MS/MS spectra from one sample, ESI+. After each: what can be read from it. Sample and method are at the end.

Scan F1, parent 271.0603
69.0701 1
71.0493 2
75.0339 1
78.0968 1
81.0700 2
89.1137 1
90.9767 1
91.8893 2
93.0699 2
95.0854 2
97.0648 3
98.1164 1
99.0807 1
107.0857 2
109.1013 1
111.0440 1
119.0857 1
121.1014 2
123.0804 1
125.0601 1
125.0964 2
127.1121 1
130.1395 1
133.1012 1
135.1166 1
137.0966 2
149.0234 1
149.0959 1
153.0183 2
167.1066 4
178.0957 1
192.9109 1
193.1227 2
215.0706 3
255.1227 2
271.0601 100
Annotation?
Ion formula probably C15H11O5+. This spectrum alone may not be enough to confirm it. Elutes at 226 s.

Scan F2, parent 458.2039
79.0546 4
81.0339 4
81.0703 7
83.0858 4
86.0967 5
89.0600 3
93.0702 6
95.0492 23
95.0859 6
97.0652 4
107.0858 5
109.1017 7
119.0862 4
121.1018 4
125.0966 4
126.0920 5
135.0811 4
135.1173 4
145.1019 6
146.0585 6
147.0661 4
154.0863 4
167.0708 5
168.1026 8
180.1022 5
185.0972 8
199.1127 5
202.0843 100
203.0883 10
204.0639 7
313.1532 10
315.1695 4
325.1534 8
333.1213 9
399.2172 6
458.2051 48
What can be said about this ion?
Low-mass fragments fit 168.1026 C9H14NO2+, 145.1019 C11H13+, 109.1017 C8H13+, 95.0859 C7H11+, 95.0492 C6H7O+, 93.0702 C7H9+, 81.0703 C6H9+. No confident formula. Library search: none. Elutes at 229 s.

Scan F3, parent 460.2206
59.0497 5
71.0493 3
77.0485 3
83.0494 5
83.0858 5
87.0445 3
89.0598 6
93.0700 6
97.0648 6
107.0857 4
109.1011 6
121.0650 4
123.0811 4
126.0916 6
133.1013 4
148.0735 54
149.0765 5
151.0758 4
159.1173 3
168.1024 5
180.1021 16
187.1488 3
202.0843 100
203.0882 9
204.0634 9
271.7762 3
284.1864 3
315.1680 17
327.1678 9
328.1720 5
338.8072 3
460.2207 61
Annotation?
Low-mass fragments fit 126.0916 C7H12NO+, 109.1011 C8H13+, 97.0648 C6H9O+, 93.0700 C7H9+, 89.0598 C4H9O2+, 59.0497 C3H7O+. No confident formula. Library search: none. Elutes at 233 s.
